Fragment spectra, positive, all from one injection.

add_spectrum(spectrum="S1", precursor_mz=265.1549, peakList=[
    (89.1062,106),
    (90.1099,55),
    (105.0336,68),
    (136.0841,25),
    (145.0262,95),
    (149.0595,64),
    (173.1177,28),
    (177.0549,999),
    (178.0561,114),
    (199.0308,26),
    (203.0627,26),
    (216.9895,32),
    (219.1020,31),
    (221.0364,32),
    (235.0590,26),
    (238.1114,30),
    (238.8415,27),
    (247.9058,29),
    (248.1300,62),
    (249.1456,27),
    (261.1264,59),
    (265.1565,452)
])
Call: [M+H]+ of C14H20N2O3; probably Feruloylputrescine, COc1cc(C=CC(=O)NCCCCN)ccc1O or a near isomer. A better scan would help confirm this. Confidence 0.71. RT = 1.4 min.
Peaks:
  265.1565 precursor
  177.0549 C10H9O3+ (C4H12N2 lost)
  149.0595 C9H9O2+
  105.0336 C7H5O+
  89.1062 C4H13N2+
Structure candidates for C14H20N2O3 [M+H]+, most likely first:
  Feruloylputrescine, COc1cc(C=CC(=O)NCCCCN)ccc1O, p=0.42
  COc1ccc(C=CC(=O)NCCCCN)cc1O, p=0.16
  other, p=0.42

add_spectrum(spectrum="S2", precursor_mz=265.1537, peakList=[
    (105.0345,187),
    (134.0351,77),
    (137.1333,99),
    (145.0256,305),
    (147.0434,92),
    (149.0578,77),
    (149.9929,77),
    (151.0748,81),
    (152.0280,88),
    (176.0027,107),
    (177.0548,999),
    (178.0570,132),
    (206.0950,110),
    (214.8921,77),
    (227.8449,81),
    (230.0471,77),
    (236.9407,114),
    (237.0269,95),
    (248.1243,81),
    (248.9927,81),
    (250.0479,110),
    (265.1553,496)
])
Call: [M+H]+ of C14H20N2O3; probably Feruloylputrescine, COc1cc(C=CC(=O)NCCCCN)ccc1O or a near isomer. Likely class: Cinnamic acids and derivatives. Confidence 0.76. RT = 1.4 min.
Peaks:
  265.1553 precursor
  177.0548 C10H9O3+ (C4H12N2 lost)
  151.0748 C9H11O2+
  147.0434 C9H7O2+
  137.1333 C10H17+
  105.0345 C7H5O+
Structure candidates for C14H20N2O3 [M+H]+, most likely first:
  Feruloylputrescine, COc1cc(C=CC(=O)NCCCCN)ccc1O, p=0.47
  COc1ccc(C=CC(=O)NCCCCN)cc1O, p=0.20
  other, p=0.33

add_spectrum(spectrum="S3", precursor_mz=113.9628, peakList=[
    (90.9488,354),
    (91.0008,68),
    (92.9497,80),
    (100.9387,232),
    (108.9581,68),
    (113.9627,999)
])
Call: Reads as inorganic or metal-containing ion. A better scan would help confirm this. Confidence 0.73. RT = 1.4 min

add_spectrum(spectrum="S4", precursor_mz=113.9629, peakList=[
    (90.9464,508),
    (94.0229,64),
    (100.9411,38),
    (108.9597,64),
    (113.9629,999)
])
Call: Reads as inorganic or metal-containing ion. A better scan would help confirm this. Confidence 0.67. RT = 1.5 min

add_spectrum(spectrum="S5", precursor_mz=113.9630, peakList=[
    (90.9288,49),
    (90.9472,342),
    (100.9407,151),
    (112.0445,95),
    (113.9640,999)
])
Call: Reads as inorganic or metal-containing ion. A better scan would help confirm this. Confidence 0.77. RT = 1.6 min

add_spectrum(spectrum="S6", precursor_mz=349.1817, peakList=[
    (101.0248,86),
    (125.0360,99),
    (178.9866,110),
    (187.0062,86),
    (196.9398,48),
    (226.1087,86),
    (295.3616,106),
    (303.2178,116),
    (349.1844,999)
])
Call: Best ion formula, uncertain: C14H30NaO8+. Another ion of the same compound would help confirm this. RT = 1.7 min

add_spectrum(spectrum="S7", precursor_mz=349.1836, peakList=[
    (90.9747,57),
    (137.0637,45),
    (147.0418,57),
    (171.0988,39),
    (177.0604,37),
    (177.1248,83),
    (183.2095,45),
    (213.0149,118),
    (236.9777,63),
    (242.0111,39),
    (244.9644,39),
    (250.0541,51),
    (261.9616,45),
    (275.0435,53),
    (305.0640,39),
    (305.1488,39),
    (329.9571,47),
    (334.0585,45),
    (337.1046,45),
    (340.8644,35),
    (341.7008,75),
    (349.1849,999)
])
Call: Best ion formula, uncertain: C14H30NaO8+. Another ion of the same compound would help confirm this. RT = 1.7 min

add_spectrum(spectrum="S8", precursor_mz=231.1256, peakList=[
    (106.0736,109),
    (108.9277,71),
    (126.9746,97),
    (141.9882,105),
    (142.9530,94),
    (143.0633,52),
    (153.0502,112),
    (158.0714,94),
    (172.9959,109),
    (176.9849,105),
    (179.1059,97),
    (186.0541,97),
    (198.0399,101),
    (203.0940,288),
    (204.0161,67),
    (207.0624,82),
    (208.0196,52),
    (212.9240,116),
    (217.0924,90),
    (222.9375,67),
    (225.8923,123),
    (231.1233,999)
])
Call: Best ion formula, uncertain: C12H15N4O+. A better scan would help confirm this. RT = 1.8 min

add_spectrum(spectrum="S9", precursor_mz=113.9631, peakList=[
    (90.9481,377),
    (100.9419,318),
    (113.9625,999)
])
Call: Reads as iron adduct ion (FeC2H4NO+). A better scan would help confirm this. Confidence 0.94. RT = 2.1 min

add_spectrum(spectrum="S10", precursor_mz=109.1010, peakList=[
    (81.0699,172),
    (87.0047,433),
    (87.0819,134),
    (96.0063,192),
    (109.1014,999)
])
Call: Best ion formula, uncertain: C8H13+. A better scan would help confirm this. RT = 2.2 min

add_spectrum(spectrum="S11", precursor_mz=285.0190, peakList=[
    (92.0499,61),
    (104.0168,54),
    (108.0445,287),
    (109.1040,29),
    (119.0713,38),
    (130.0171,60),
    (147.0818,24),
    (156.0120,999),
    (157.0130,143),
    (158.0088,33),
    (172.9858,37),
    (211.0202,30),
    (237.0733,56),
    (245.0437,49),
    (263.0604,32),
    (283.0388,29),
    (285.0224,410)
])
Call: [M+H]+ of C10H9ClN4O2S, probably Sulfachloropyridazine, Nc1ccc(S(=O)(=O)Nc2ccc(Cl)nn2)cc1. Likely class: Benzene and substituted derivatives. Confidence 0.89. RT = 2.3 min.
Peaks:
  285.0224 precursor
  156.0120 C6H6NO2S+ (*S(=O)(=O)c1ccc(N)cc1)
  130.0171 C4H5ClN3+ (*Nc1ccc(Cl)nn1)
  108.0445 C6H6NO+
  104.0168 C3H6NOS+
  92.0499 C6H6N+ (*c1ccc(N)cc1)
Structure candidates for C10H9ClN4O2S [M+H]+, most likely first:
  Sulfachloropyridazine, Nc1ccc(S(=O)(=O)Nc2ccc(Cl)nn2)cc1, p=0.89
  Sulfaclozine, Nc1ccc(S(=O)(=O)Nc2cncc(Cl)n2)cc1, p=0.04
  other, p=0.07

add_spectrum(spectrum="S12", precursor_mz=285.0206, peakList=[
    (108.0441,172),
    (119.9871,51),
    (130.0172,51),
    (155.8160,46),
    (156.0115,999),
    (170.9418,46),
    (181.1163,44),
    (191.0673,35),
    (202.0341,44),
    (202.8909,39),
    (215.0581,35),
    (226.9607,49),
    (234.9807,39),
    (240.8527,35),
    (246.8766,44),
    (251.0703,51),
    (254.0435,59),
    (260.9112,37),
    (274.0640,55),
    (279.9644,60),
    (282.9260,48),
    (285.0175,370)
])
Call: Tentatively Sulfaclozine, Nc1ccc(S(=O)(=O)Nc2cncc(Cl)n2)cc1 (C10H9ClN4O2S, [M+H]+). Likely class: Benzene and substituted derivatives. Confidence 0.58. RT = 2.3 min.
Peaks:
  285.0175 precursor
  156.0115 C6H6NO2S+
  130.0172 C4H5ClN3+
  108.0441 C6H6NO+
Structure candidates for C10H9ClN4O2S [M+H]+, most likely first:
  Sulfaclozine, Nc1ccc(S(=O)(=O)Nc2cncc(Cl)n2)cc1, p=0.58
  Sulfachloropyridazine, Nc1ccc(S(=O)(=O)Nc2ccc(Cl)nn2)cc1, p=0.36
  other, p=0.06

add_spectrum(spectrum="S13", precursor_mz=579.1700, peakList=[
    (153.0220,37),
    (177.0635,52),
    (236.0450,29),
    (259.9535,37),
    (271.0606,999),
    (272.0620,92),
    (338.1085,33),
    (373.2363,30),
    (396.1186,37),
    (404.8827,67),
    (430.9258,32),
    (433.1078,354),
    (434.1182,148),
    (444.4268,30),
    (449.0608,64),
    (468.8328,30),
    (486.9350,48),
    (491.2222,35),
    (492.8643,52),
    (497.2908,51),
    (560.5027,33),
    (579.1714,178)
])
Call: C27H31O14+; most likely C27H30O14 as [M+H]+. No structure assigned. A better scan would help confirm this. Confidence 0.72. RT = 2.7 min.
Peaks:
  579.1714 precursor
  271.0606 C15H11O5+

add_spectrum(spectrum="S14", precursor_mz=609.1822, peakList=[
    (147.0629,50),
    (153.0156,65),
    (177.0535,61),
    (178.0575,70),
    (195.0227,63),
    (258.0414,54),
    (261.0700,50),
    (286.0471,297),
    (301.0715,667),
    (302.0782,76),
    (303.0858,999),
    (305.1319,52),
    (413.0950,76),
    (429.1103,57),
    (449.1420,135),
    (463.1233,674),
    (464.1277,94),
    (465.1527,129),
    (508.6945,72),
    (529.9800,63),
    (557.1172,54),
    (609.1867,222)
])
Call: Tentatively Diosmin, COc1ccc(-c2cc(=O)c3c(O)cc(OC4OC(COC5OC(C)C(O)C(O)C5O)C(O)C(O)C4O)cc3o2)cc1O or a related isomer (C28H32O15, [M+H]+). Likely class: Flavonoids. Confidence 0.66. RT = 2.8 min.
Peaks:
  609.1867 precursor
  465.1527 C26H25O8+
  463.1233 C22H23O11+
  449.1420 C22H25O10+
  305.1319 C24H17+
  303.0858 C16H15O6+
  301.0715 C16H13O6+
  177.0535 C10H9O3+
Structure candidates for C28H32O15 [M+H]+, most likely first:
  Diosmin, COc1ccc(-c2cc(=O)c3c(O)cc(OC4OC(COC5OC(C)C(O)C(O)C5O)C(O)C(O)C4O)cc3o2)cc1O, p=0.66
  Diosmetin-7-O-neohesperidoside, COc1ccc(-c2cc(=O)c3c(O)cc(OC4OC(CO)C(O)C(O)C4OC4OC(C)C(O)C(O)C4O)cc3o2)cc1O, p=0.04
  other, p=0.30

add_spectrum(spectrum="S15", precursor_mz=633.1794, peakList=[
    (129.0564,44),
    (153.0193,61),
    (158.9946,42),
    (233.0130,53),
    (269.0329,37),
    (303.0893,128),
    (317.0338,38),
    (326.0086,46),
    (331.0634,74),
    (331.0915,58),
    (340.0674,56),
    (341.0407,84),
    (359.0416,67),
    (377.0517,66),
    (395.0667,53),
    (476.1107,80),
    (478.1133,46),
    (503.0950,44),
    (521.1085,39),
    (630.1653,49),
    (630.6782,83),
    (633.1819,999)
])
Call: Best ion formula, uncertain: C28H34NaO15+. Confidence 0.54. RT = 2.8 min.
Peaks:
  633.1819 precursor
  331.0915 C19H16NaO4+
  303.0893 C9H19O11+
  233.0130 C4H9O11+

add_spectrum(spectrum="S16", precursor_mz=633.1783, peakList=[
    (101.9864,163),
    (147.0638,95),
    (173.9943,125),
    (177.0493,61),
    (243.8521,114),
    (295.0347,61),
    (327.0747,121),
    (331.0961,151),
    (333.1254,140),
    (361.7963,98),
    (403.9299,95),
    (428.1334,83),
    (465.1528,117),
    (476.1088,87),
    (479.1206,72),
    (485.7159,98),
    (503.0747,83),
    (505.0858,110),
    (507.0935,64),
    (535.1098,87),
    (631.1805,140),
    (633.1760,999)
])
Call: Best ion formula, uncertain: C28H34NaO15+. Likely class: Flavonoids. Confidence 0.84. RT = 2.8 min.
Peaks:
  633.1760 precursor
  535.1098 C24H23O14+ (C4H11NaO lost)
  503.0747 C21H20NaO13+
  479.1206 C22H23O12+
  331.0961 C21H15O4+
  147.0638 C6H11O4+
Structure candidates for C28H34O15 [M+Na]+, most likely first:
  Hesperidin, COc1ccc(C2CC(=O)c3c(O)cc(OC4OC(COC5OC(C)C(O)C(O)C5O)C(O)C(O)C4O)cc3O2)cc1O, p=0.28
  Clematin, COc1cc(C2CC(=O)c3c(O)cc(OC4OC(COC5OC(C)C(O)C(O)C5O)C(O)C(O)C4O)cc3O2)ccc1O, p=0.05
  other, p=0.67

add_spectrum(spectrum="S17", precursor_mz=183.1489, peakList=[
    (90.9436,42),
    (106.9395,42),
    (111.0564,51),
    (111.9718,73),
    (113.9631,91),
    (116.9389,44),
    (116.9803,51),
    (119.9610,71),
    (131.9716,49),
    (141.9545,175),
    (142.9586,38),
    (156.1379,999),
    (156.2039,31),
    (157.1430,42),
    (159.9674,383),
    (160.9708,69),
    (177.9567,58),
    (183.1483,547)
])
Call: C10H19N2O+; most likely C10H18N2O as [M+H]+. No structure assigned. A better scan would help confirm this. Confidence 0.86. RT = 3.0 min.
Peaks:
  183.1483 precursor
  156.1379 C9H18NO+ (HCN lost)

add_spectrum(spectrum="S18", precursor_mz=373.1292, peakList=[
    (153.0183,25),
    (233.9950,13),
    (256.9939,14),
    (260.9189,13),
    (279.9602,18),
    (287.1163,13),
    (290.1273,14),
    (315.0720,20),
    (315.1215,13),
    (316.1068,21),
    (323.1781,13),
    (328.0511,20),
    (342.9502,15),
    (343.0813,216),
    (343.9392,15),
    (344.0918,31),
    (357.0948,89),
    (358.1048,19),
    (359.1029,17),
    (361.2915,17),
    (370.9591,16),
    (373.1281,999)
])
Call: C20H21O7+; most likely C20H20O7 as [M+H]+. No structure assigned. Confidence 0.77. RT = 4.5 min.
Peaks:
  373.1281 precursor
  357.0948 C19H17O7+ (CH4 lost)
  343.0813 C18H15O7+ (C2H6 lost)
  315.1215 C18H19O5+ (C2H2O2 lost)
  153.0183 C7H5O4+
Structure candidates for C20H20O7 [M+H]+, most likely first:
  Sinensetin, COc1ccc(-c2cc(=O)c3c(OC)c(OC)c(OC)cc3o2)cc1OC, p=0.04
  2-(2,5-dimethoxyphenyl)-5,6,8-trimethoxychromen-4-one, COc1ccc(OC)c(-c2cc(=O)c3c(OC)c(OC)cc(OC)c3o2)c1, p=0.03
  Tangeritin, COc1ccc(-c2cc(=O)c3c(OC)c(OC)c(OC)c(OC)c3o2)cc1, p=0.03
  other, p=0.90

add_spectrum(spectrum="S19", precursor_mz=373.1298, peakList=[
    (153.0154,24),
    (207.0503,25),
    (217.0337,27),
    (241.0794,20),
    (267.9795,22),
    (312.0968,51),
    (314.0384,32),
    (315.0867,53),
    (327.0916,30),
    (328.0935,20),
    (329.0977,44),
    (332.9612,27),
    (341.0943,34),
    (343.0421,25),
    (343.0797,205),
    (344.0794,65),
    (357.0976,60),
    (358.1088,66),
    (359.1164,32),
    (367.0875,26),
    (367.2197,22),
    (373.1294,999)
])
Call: C20H21O7+; most likely C20H20O7 as [M+H]+. No structure assigned. RT = 4.8 min

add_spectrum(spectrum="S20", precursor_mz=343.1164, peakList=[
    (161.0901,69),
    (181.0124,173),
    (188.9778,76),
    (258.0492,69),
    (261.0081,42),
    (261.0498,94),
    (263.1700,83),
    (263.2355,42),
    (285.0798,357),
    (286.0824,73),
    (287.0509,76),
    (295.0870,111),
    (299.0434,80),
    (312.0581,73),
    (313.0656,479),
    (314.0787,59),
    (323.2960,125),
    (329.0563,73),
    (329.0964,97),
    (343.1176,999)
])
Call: C19H19O6+; most likely C19H18O6 as [M+H]+. No structure assigned. RT = 4.9 min

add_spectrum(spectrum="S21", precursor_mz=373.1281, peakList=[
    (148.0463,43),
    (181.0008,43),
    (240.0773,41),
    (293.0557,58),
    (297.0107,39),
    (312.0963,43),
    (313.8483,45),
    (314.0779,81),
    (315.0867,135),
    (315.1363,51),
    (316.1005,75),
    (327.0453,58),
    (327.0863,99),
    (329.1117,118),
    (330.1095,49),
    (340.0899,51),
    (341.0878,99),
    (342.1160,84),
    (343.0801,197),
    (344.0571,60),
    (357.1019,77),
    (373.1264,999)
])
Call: C20H21O7+; most likely C20H20O7 as [M+H]+. No structure assigned. RT = 4.9 min

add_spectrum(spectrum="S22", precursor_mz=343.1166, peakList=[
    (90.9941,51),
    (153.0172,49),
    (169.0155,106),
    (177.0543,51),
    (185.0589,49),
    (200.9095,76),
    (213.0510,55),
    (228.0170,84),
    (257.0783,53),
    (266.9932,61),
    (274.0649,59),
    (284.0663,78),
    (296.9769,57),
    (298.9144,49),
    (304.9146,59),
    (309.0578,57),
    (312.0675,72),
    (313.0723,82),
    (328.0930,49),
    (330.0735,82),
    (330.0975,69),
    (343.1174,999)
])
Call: The ion is C19H19O6+. A better scan would help confirm this. RT = 4.9 min

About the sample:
Organism or sample type: Citrus sinensis
Mass spectrometer: maXis 4G
Preparation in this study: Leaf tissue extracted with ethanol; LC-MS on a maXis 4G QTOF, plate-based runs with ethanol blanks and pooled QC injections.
Material: leaf
Strain: Valencia orange
Extract: ethanol
Study: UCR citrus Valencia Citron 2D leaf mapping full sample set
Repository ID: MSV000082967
